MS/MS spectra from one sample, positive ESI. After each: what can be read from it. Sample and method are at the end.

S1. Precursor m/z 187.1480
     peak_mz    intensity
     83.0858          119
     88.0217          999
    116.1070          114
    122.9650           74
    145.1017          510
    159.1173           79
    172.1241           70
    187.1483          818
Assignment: Best ion formula, uncertain: C14H19+. Eluted at 349 s.

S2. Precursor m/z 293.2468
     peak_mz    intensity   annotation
     55.0547           66      C4H7+
     67.0547          641      C5H7+
     69.0704           88      C5H9+
     79.0544           95      C6H7+
     81.0701          999      C6H9+
     83.0856           79     C6H11+
     93.0702          206      C7H9+
     95.0856          858 C7H11+ loss of C12H22O2
    107.0857          202 C8H11+ loss of C11H22O2
    109.1015          467 C8H13+ loss of C11H20O2
    121.1013          214 C9H13+ loss of C10H20O2
    123.1167          281 C9H15+ loss of C10H18O2
    131.0859           84 C10H11+ loss of C9H22O2
    135.0799           70 C9H11O+ loss of C10H22O
    135.1173           94 C10H15+ loss of C9H18O2
    137.1324          196 C10H17+ loss of C9H16O2
    147.1168           78 C11H15+ loss of C8H18O2
    149.1328           70 C11H17+ loss of C8H16O2
    151.1124           75 C10H15O+ loss of C9H18O
    173.1330          107
    191.1435           64 C13H19O+ loss of C6H14O
    243.2097           79 C18H27+ loss of CH6O2
Assignment: Tentatively the lipid FA 18:3 methyl ester (C19H32O2, [M+H]+). Estimated probability 0.58. Eluted at 331 s.

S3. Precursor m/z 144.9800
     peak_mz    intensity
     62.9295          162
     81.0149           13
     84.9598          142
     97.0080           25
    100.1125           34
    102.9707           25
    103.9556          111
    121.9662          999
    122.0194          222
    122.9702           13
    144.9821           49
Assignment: Reads as inorganic or metal-containing ion. Estimated probability 0.80. Eluted at 333 s.

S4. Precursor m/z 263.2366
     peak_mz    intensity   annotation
     57.0704          158      C4H9+
     67.0546          282 C5H7+ loss of C13H24O
     71.0858          128 C5H11+ loss of C13H20O
     79.0544          128 C6H7+ loss of C12H24O
     81.0701          560 C6H9+ loss of C12H22O
     83.0858          151 C6H11+ loss of C12H20O
     93.0700          170 C7H9+ loss of C11H22O
     95.0856          596 C7H11+ loss of C11H20O
    105.0699          161 C8H9+ loss of C10H22O
    107.0857          162 C8H11+ loss of C10H20O
    109.1013          388 C8H13+ loss of C10H18O
    119.0856          150 C9H11+ loss of C9H20O
    121.1017          228 C9H13+ loss of C9H18O
    123.1169          167 C9H15+ loss of C9H16O
    133.1011          222 C10H13+ loss of C8H18O
    135.1169          170 C10H15+ loss of C8H16O
    147.1169          177 C11H15+ loss of C7H16O
    149.1326          178 C11H17+ loss of C7H14O
    161.1325          196 C12H17+ loss of C6H14O
    175.1483          163 C13H19+ loss of C5H12O
    245.2265          547 C18H29+ loss of H2O
    263.2368          999 C18H31O+ precursor
Assignment: Composition C18H31O+; not identified further. Class: Fatty Acyls. Estimated probability 1.00. Eluted at 324 s.

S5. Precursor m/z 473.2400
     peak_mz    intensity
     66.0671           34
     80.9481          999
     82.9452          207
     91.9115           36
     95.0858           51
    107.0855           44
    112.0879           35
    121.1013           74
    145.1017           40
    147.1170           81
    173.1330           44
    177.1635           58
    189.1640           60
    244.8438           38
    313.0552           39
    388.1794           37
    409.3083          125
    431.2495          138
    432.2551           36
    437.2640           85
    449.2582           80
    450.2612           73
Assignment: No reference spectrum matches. Formula: undetermined. By mass alone: 147.1170 C11H15+, 121.1013 C9H13+, 95.0858 C7H11+. Eluted at 347 s.

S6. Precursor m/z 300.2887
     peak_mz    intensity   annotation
     57.0704           39
     69.0710           40
     86.0603           44    C4H8NO+
     95.0857           41     C7H11+
    100.0762          153   C5H10NO+
    133.1011           37
    211.9181           39
    282.2794          999 C18H36NO+ loss of H2O
    283.2827           44
    300.2898          261 C18H38NO2+ precursor
Assignment: Tentatively the lipid SPB 18:1;O2 (C18H37NO2, [M+H]+). Estimated probability 0.58. Eluted at 348 s.

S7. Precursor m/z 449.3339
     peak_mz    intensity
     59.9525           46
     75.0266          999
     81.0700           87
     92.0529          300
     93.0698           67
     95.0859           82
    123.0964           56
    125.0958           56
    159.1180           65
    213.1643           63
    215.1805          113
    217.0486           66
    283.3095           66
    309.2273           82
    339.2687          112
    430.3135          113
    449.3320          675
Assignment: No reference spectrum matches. Formula: undetermined. By mass alone: 95.0859 C7H11+, 93.0698 C7H9+, 81.0700 C6H9+. Eluted at 333 s.

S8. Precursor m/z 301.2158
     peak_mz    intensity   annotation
     52.9062           42
     72.8827           45
     81.0700           68      C6H9+
     91.9109           73
     95.0857           75     C7H11+
    100.0756           65
    107.0855           56 C8H11+ loss of C12H18O2
    109.1013           52 C8H13+ loss of C12H16O2
    121.1013           82 C9H13+ loss of C11H16O2
    133.1015           46 C10H13+ loss of C10H16O2
    135.1167           85 C10H15+ loss of C10H14O2
    140.0680           42
    147.1178           79 C11H15+ loss of C9H14O2
    159.1176           60 C12H15+ loss of C8H14O2
    187.1485           60 C14H19+ loss of C6H10O2
    201.1653           60
    237.0811           55
    265.1955           85 C20H25+ loss of 2 H2O
    282.2788          380
    283.2055          183 C20H27O+ loss of H2O
    283.2819           70
    301.2160          999 C20H29O2+ precursor
Assignment: Composition C20H29O2+; not identified further. Estimated probability 0.97. Eluted at 346 s.
Ranked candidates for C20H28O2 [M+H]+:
- 11-cis-3-hydroxyretinal, CC(C=CC=C(C)C=CC1=C(C)CC(O)CC1(C)C)=CC=O: 0.13
- Cyathin B2, CC(C)C1=C2C3CC=C(C=O)CC(=O)C3(C)CCC2(C)CC1: 0.03
- not listed: 0.84

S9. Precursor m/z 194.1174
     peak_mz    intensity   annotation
     58.0656          155 C3H8N+ loss of C8H8O2
     70.9421            7
     71.9522          256
     95.0488            6
    107.0490           15
    111.9683           41
    112.9667           16
    112.9783          110
    129.9787           13
    130.9889          104
    135.0441          604 C8H7O2+ loss of C3H9N
    136.0475           31
    148.9771           12
    149.0598            7
    156.1566            7
    194.1176          999 C11H16NO2+ precursor
Assignment: Ion C11H16NO2+, likely [M]+ of C11H16NO2; structure open. Estimated probability 0.81. Eluted at 341 s.
Ranked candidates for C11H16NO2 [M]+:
- (4-carboxyphenyl)methyl-trimethylazanium, C[N+](C)(C)Cc1ccc(C(=O)O)cc1: 0.48
- (3-carboxyphenyl)methyl-trimethylazanium, C[N+](C)(C)Cc1cccc(C(=O)O)c1: 0.03
- not listed: 0.49

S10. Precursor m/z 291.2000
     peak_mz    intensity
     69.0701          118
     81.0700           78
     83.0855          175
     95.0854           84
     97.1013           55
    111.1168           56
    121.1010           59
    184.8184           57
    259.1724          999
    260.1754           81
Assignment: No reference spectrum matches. Formula: undetermined. By mass alone: 111.1168 C8H15+, 97.1013 C7H13+, 83.0855 C6H11+, 81.0700 C6H9+, 69.0701 C5H9+. Eluted at 335 s.

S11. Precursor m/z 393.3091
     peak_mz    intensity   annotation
    126.0526          587 C4H9NNaO2+
    259.8694           67
    264.7190           70
    268.2634          355 C17H34NO+ loss of C4H8NNaO2
    290.2455          438 C17H33NNaO+ loss of C4H9NO2
    335.3025          584 C19H40N2NaO+ loss of C2H2O2
    336.3078           82
    393.3079          999 C21H42N2NaO3+ precursor
Assignment: [M+Na]+ of C21H42N2O3; probably Myristamidopropyl betaine, CCCCCCCCCCCCCC(=O)NCCC[N+](C)(C)CC(=O)[O-] or a near isomer. Class: Carboxylic acids and derivatives. Estimated probability 0.74. Eluted at 332 s.
Ranked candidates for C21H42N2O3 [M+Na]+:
- Myristamidopropyl betaine, CCCCCCCCCCCCCC(=O)NCCC[N+](C)(C)CC(=O)[O-]: 0.74
- not listed: 0.26

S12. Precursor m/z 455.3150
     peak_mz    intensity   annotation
     69.0705           55      C5H9+
     95.0856          223     C7H11+
    102.8689           51
    107.0856           99     C8H11+
    109.1014           60     C8H13+
    121.1013           94     C9H13+
    149.1326           74    C11H17+
    159.1168           91    C12H15+
    177.1637          110    C13H21+
    327.9248           57
    415.2826          999
    440.8461           56
Assignment: Best ion formula, uncertain: C27H44NaO4+. This scan alone may not settle the call. Estimated probability 0.58. Eluted at 343 s.

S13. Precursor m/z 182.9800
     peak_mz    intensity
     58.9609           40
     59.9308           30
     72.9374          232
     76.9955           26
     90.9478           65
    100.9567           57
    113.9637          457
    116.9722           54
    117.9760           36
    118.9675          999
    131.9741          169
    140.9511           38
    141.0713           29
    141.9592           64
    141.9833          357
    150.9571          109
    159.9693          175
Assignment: Reads as inorganic or metal-containing ion. Estimated probability 0.80. Eluted at 350 s.

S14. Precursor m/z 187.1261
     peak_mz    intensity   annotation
     83.0860          272 C6H11+ loss of C3H8N2S
     88.0216          999 C3H6NS+ loss of C6H13N
     91.9109           80
     98.0877           61
    116.1073           82
    145.1018          149
    187.1268          312 C9H19N2S+ precursor
Assignment: Best ion formula, uncertain: C9H19N2S+. Estimated probability 0.81. Eluted at 328 s.
Ranked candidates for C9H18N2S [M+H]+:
- 3-cyclohexyl-1,1-dimethylthiourea, CN(C)C(=S)NC1CCCCC1: 0.37
- not listed: 0.63

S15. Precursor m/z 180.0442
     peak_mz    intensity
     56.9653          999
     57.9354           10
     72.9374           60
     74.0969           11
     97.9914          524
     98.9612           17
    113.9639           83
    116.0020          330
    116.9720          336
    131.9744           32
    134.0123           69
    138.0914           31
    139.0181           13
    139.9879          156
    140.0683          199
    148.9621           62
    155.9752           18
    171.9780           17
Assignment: Likely calcium adduct ion: CaC6H10N3O+. Estimated probability 0.94. Eluted at 339 s.

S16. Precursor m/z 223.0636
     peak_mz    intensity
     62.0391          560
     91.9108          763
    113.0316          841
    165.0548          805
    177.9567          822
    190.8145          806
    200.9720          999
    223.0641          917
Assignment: Reads as inorganic or metal-containing ion. This scan alone may not settle the call. Estimated probability 0.78. Eluted at 354 s.

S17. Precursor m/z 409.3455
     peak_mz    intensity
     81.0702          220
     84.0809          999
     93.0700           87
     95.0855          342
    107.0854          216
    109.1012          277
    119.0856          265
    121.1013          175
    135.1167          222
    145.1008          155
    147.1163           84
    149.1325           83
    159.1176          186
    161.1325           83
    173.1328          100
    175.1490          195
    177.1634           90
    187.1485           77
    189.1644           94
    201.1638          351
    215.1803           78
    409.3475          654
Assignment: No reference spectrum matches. Formula: undetermined. By mass alone: 173.1328 C13H17+, 161.1325 C12H17+, 159.1176 C12H15+, 149.1325 C11H17+, 147.1163 C11H15+, 145.1008 C11H13+, 135.1167 C10H15+, 121.1013 C9H13+, 119.0856 C9H11+, 109.1012 C8H13+, 107.0854 C8H11+, 95.0855 C7H11+, 93.0700 C7H9+, 84.0809 C5H10N+, 81.0702 C6H9+. Eluted at 353 s.

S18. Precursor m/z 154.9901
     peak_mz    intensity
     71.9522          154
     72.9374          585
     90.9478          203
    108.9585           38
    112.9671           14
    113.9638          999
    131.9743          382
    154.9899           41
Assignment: Reads as inorganic or metal-containing ion. Estimated probability 0.80. Eluted at 349 s.

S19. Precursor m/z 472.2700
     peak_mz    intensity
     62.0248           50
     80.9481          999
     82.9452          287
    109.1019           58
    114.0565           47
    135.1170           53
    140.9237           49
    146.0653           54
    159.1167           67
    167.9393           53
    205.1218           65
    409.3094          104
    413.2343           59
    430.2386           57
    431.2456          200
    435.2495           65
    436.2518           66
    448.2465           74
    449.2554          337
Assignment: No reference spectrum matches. Formula: undetermined. By mass alone: 159.1167 C12H15+, 135.1170 C10H15+, 109.1019 C8H13+. Eluted at 347 s.

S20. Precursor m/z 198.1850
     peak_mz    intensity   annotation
     74.0967          666 C4H12N+ loss of C8H12O
     74.9317           49
     86.0608           43 C4H8NO+ loss of C8H16
     91.0544          999 C7H7+ loss of C5H17NO
     91.9141           65
    100.0763          234 C5H10NO+ loss of C7H14
    106.0658           64
    115.9640          748
    116.9627          186
    133.9750          209
    134.9729          188
    157.1010           48
    158.1544          109 C9H20NO+ loss of C3H4
    198.1853          344 C12H24NO+ precursor
Assignment: Best ion formula, uncertain: C12H24NO+. Estimated probability 0.90. Eluted at 332 s.

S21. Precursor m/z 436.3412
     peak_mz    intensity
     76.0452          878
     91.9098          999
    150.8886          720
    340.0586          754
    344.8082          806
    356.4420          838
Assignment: Best ion formula, uncertain: C26H46NO4+. Eluted at 326 s.

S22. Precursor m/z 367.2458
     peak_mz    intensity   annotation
     68.9029           36
     74.8887           36
    159.1175          102    C12H15+
    161.1324           78    C12H17+
    311.3630           47
    367.2464          999 C21H35O5+ precursor
Assignment: Best ion formula, uncertain: C21H35O5+. This scan alone may not settle the call. Estimated probability 0.88. Eluted at 328 s.

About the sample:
Species: Rattus norvegicus
Instrument: Q Exactive
Preparation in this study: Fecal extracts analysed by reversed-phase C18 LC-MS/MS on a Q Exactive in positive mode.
Material: feces
Treatment: prebiotic diet
Title: ONR Primary - Rat - fecal
Accession: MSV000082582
